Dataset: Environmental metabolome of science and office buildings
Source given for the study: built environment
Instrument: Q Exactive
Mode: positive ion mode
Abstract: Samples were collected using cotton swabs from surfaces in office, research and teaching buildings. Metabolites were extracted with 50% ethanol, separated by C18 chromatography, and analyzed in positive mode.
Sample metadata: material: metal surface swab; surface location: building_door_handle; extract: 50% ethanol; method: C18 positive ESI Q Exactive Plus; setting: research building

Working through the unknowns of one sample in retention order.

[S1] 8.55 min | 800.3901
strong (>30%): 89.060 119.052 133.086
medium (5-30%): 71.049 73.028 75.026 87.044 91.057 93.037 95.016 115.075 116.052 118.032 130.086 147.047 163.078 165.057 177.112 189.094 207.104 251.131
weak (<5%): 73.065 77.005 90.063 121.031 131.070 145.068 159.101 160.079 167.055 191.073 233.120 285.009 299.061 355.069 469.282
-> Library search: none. No confident formula. By mass alone: 130.086 C6H12NO2+, 115.075 C6H11O2+, 89.060 C4H9O2+, 87.044 C4H7O2+, 73.028 C3H5O2+, 71.049 C4H7O+.

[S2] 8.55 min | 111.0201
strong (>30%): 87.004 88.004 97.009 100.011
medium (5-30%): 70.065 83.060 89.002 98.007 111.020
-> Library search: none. No confident formula.

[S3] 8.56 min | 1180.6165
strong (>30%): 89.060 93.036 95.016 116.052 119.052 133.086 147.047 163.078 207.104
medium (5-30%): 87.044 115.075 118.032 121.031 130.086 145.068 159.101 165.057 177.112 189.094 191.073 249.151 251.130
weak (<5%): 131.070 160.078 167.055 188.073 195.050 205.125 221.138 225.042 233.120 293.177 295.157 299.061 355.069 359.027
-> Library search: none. No confident formula. By mass alone: 159.101 C8H15O3+, 130.086 C6H12NO2+, 115.075 C6H11O2+, 89.060 C4H9O2+, 87.044 C4H7O2+.

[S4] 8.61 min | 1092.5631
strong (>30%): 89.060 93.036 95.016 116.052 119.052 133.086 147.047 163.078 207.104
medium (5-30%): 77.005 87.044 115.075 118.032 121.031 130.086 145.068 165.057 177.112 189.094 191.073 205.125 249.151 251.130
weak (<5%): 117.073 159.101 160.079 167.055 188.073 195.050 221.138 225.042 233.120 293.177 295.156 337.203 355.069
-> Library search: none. No confident formula. By mass alone: 130.086 C6H12NO2+, 115.075 C6H11O2+, 89.060 C4H9O2+, 87.044 C4H7O2+.

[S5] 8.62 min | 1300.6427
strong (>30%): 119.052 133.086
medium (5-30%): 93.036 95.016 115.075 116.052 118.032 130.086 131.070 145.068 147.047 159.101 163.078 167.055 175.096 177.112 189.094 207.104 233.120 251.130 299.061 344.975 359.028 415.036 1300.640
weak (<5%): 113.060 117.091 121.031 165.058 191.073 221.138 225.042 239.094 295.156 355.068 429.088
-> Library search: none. No confident formula. By mass alone: 159.101 C8H15O3+, 131.070 C6H11O3+, 130.086 C6H12NO2+, 115.075 C6H11O2+.

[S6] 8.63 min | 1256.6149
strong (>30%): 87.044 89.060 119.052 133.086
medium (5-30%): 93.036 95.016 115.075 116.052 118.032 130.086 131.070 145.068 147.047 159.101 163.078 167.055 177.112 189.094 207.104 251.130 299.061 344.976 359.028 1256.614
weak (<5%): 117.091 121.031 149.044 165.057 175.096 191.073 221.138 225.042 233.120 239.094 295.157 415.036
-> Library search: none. No confident formula. By mass alone: 159.101 C8H15O3+, 131.070 C6H11O3+, 130.086 C6H12NO2+, 115.075 C6H11O2+, 89.060 C4H9O2+, 87.044 C4H7O2+.

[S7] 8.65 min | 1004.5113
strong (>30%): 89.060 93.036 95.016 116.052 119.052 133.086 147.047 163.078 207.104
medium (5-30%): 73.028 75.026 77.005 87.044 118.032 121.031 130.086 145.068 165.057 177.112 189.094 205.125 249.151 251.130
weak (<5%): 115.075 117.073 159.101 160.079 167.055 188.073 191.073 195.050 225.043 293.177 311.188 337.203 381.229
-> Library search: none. No confident formula. By mass alone: 130.086 C6H12NO2+, 89.060 C4H9O2+, 87.044 C4H7O2+, 73.028 C3H5O2+.

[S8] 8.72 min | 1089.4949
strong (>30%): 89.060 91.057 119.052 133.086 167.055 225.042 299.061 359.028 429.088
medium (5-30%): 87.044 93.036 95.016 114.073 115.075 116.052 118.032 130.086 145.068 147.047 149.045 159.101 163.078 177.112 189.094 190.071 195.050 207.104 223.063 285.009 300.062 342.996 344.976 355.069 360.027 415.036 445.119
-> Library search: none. No confident formula. By mass alone: 159.101 C8H15O3+, 149.045 C5H9O5+, 130.086 C6H12NO2+, 115.075 C6H11O2+, 89.060 C4H9O2+, 87.044 C4H7O2+.

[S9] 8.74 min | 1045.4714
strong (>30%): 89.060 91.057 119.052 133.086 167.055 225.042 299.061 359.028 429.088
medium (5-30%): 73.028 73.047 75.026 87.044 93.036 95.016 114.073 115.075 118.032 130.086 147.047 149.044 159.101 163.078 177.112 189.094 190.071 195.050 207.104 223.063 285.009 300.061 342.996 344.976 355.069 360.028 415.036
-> Likely siloxane background ion. Estimated probability 0.95.

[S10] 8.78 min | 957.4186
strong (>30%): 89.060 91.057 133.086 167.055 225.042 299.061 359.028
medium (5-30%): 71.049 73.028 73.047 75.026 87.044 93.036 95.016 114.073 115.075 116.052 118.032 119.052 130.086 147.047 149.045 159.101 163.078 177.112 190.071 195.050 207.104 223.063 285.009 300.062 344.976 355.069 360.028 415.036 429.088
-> Likely siloxane background ion. Estimated probability 0.95.

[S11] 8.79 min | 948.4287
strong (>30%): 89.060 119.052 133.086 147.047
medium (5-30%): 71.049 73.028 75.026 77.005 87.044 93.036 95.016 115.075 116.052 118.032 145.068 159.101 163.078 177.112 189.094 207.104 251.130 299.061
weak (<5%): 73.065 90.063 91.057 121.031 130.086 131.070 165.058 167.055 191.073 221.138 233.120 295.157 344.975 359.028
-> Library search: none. No confident formula. By mass alone: 159.101 C8H15O3+, 115.075 C6H11O2+, 89.060 C4H9O2+, 87.044 C4H7O2+, 73.028 C3H5O2+, 71.049 C4H7O+.

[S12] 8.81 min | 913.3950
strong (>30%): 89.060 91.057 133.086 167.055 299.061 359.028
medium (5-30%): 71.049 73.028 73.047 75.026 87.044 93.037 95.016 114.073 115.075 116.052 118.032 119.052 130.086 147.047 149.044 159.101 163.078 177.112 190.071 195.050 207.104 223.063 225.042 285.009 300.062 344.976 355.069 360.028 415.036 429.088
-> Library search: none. No confident formula. By mass alone: 159.101 C8H15O3+, 149.044 C5H9O5+, 130.086 C6H12NO2+, 115.075 C6H11O2+, 89.060 C4H9O2+, 87.044 C4H7O2+, 73.028 C3H5O2+, 71.049 C4H7O+.

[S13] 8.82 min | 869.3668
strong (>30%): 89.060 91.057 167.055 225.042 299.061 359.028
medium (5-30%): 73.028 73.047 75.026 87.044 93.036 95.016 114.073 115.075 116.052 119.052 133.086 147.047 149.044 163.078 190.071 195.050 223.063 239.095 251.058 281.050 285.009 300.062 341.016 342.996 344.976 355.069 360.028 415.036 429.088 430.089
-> Likely siloxane background ion. Estimated probability 0.95.

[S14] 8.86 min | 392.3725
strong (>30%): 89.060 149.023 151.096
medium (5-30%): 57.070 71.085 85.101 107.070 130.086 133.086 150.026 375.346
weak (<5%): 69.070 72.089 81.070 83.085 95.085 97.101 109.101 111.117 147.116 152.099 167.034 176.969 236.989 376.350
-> [M+NH4]+ of C22H46O4; a weak lead is 2-[2-(2-hexadecoxyethoxy)ethoxy]ethanol, CCCCCCCCCCCCCCCCOCCOCCOCCO or something close to it. Estimated probability 0.51.
Structure candidates for C22H46O4 [M+NH4]+, most likely first: 2-[2-(2-hexadecoxyethoxy)ethoxy]ethanol, CCCCCCCCCCCCCCCCOCCOCCOCCO 51%; 2-[2-[2-(2-hexyldecoxy)ethoxy]ethoxy]ethanol, CCCCCCCCC(CCCCCC)COCCOCCOCCO 4%; CC(C)CCCCCCCCCCCCCOCCOCCOCCO (in silico) 3%; not listed 42%
Peaks: 57.070: C4H9+; 71.085: C5H11+; 83.085: C6H11+; 85.101: C6H13+; 95.085: C7H11+; 97.101: C7H13+; 107.070: C4H11O3+; 151.096: C6H15O4+; 375.346: C22H47O4+ (loss of NH3)

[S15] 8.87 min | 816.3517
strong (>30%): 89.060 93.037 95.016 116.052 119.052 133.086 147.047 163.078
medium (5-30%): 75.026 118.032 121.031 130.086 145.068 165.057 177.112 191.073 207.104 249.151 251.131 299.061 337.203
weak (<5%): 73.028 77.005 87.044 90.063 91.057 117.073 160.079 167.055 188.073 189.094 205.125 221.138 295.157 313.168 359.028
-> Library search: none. No confident formula. By mass alone: 130.086 C6H12NO2+, 89.060 C4H9O2+.

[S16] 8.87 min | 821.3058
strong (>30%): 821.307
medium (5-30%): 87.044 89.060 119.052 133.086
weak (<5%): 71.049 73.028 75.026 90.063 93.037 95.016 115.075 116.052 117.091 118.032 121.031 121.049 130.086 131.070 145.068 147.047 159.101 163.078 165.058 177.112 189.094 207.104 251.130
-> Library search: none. No confident formula. By mass alone: 131.070 C6H11O3+, 130.086 C6H12NO2+, 115.075 C6H11O2+, 89.060 C4H9O2+, 87.044 C4H7O2+, 73.028 C3H5O2+, 71.049 C4H7O+.
